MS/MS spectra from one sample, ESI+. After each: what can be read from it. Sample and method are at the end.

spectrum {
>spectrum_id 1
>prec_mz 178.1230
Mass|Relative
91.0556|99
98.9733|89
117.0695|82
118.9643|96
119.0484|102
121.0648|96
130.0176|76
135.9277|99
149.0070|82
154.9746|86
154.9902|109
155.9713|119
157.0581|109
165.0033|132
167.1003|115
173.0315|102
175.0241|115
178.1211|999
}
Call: Tentative composition C11H16NO+. Elutes at 396 s.

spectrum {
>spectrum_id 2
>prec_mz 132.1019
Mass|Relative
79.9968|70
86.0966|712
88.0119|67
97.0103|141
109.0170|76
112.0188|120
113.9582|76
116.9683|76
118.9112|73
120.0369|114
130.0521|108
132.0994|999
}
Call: Mass differences fit CH2O2 to 86.0966. Elutes at 424 s.

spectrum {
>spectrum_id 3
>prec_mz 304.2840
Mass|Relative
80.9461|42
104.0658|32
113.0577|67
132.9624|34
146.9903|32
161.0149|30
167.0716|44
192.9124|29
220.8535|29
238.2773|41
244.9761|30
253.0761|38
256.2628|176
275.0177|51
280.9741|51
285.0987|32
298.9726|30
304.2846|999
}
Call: Tentative composition C17H38NO3+. Elutes at 437 s.

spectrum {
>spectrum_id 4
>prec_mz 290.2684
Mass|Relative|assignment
86.0620|22|
98.9791|14|
118.0862|39|C5H12NO2+
119.0840|14|C9H11+
122.0818|33|C4H12NO3+
130.9385|13|
159.1169|14|
160.9844|15|
207.0193|22|
217.0654|17|
227.9069|13|
242.2475|170|C15H32NO+ (loss of CH4O2)
243.2543|20|
272.2523|18|
273.1235|16|
288.2887|18|
288.3388|20|
290.2684|999|C16H36NO3+ (precursor)
}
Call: C16H36NO3+; most likely C16H35NO3 as [M+H]+. No structure assigned. Elutes at 413 s.

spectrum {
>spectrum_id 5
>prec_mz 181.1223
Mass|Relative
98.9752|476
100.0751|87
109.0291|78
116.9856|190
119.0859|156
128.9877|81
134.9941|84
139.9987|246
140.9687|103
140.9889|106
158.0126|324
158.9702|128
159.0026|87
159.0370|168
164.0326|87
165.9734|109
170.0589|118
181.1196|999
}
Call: Not annotated. Elutes at 366 s.

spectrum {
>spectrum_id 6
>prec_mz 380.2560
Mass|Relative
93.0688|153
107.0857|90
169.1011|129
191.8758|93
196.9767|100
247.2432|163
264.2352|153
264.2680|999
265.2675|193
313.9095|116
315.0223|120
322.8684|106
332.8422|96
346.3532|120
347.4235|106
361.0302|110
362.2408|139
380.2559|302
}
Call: Composition C18H39NO5P+; not identified further. Elutes at 460 s.

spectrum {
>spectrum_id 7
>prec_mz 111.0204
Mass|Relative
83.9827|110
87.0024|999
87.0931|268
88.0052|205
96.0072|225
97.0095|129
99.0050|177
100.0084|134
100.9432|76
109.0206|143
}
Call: Tentative composition C2H8O3P+. A better scan would help confirm this. Much of the strong signal is not assigned to this ion. Elutes at 414 s.

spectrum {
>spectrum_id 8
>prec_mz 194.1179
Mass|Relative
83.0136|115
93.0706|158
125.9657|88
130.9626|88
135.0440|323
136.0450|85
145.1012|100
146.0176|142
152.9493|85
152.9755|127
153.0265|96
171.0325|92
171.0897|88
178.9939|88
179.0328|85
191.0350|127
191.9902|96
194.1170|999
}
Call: Tentative composition C11H16NO2+. Elutes at 412 s.

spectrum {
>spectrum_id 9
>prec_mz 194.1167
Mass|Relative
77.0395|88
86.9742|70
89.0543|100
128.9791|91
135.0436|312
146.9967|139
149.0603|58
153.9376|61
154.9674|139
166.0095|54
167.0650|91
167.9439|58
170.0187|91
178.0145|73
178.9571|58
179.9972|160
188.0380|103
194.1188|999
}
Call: Tentative composition C11H16NO2+. A better scan would help confirm this. Elutes at 447 s.

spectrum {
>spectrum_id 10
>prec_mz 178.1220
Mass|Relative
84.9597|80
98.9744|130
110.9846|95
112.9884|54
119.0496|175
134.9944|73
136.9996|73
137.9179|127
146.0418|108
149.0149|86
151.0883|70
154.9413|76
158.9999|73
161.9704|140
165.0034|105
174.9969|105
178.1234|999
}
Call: Composition C11H16NO+; not identified further. A better scan would help confirm this. Elutes at 427 s.

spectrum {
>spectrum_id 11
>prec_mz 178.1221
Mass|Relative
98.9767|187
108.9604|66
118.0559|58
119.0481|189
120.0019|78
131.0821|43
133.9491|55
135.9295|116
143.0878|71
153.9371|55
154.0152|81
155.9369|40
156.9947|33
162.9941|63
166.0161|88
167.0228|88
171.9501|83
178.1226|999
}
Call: Tentative composition C11H16NO+. Elutes at 461 s.

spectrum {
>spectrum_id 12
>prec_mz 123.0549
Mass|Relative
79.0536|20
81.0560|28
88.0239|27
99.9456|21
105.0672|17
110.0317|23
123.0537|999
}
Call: Tentative composition C6H7N2O+. Elutes at 354 s.

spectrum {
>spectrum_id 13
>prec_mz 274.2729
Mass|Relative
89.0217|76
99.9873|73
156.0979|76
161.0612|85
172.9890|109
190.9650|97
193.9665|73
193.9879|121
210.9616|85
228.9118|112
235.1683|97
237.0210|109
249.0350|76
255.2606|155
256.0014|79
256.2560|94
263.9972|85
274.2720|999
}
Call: Tentative composition C16H36NO2+. A better scan would help confirm this. Elutes at 418 s.

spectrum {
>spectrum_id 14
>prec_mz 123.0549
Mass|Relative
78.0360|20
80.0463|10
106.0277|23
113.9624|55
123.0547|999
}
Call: Tentative composition C6H7N2O+. A better scan would help confirm this. Elutes at 431 s.

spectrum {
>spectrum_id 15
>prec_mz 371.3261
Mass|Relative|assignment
137.0568|24|
182.8934|31|
204.9461|25|
212.9366|25|
230.0004|31|
241.9153|23|
252.8980|24|
255.1678|36|
268.2628|999|C17H34NO+
269.2650|175|
270.2788|51|C17H36NO+
303.1348|25|
318.8074|26|
331.2473|26|
339.9537|26|
347.0600|25|
364.9324|34|
371.3240|126|C21H43N2O3+ (precursor)
}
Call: Tentative composition C21H43N2O3+. Elutes at 455 s.

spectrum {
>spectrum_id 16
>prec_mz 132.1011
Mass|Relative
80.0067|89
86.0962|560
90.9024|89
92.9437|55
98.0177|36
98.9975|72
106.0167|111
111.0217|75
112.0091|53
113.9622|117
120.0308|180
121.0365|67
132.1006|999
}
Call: C6H14NO2+; most likely C6H13NO2 as [M+H]+. No structure assigned. Elutes at 457 s.

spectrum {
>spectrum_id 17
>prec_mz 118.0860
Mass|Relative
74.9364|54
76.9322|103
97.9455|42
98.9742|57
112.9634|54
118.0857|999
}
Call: Composition C5H12NO2+; not identified further. Elutes at 440 s.

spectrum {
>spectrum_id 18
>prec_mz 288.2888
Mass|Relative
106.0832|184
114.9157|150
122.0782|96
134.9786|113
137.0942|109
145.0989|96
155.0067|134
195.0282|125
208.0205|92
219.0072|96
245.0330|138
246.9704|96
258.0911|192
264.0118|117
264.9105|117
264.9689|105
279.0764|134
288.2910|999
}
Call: Tentative composition C17H38NO2+. A better scan would help confirm this. Much of the strong signal is not assigned to this ion. Elutes at 425 s.

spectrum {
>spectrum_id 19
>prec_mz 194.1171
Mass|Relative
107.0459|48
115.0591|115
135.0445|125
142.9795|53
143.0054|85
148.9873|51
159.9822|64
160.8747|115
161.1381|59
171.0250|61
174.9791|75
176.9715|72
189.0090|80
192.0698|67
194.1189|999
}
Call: Tentative composition C11H16NO2+. Elutes at 346 s.

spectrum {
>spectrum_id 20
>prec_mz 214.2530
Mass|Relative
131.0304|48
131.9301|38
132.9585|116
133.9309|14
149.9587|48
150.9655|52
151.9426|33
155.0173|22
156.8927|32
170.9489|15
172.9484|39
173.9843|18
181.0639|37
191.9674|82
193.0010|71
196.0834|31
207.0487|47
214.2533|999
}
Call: Tentative composition C14H32N+. Elutes at 461 s.

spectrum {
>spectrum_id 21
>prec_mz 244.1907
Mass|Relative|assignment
83.0209|77|
85.0647|86|C5H9O+
107.0822|72|
113.0571|86|
137.0534|144|
140.9202|77|
159.0101|75|
163.1477|100|C12H19+ (loss of CH7NO3)
169.0513|80|
169.0723|98|
179.0167|92|
180.1759|109|
183.0237|86|
201.0029|72|
220.0374|72|
221.9772|123|
226.1788|999|C13H24NO2+ (loss of H2O)
227.1840|227|
}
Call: [M+H]+ of C13H25NO3; a weak lead is N-Undecanoylglycine, CCCCCCCCCCC(=O)NCC(=O)O or something close to it. Elutes at 363 s.
Structure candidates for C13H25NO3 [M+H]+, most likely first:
N-Undecanoylglycine, CCCCCCCCCCC(=O)NCC(=O)O (41%)
none of these (59%)

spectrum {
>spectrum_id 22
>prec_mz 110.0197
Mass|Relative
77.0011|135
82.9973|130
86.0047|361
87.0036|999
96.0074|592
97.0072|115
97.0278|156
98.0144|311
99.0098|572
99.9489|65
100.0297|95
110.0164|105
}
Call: Likely magnesium adduct ion: MgC2H7O2Na+. A better scan would help confirm this. Elutes at 400 s.

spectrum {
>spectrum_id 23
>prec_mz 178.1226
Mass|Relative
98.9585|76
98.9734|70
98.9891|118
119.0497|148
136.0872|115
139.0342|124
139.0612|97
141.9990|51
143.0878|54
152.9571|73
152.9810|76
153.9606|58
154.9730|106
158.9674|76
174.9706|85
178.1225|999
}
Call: Tentative composition C11H16NO+. Elutes at 331 s.

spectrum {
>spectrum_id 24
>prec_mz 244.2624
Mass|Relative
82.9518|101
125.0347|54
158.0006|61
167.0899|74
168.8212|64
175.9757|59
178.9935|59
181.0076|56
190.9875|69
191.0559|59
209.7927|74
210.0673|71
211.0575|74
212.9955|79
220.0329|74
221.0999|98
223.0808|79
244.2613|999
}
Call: Tentative composition C15H34NO+. A better scan would help confirm this. Elutes at 435 s.

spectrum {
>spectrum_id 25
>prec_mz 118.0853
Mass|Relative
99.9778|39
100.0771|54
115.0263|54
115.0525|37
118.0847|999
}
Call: Tentative composition C5H12NO2+. A better scan would help confirm this. Elutes at 338 s.

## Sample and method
Acquired on: maXis
Run type: pooled QC
Title: CalTech murine model autism study
Tags: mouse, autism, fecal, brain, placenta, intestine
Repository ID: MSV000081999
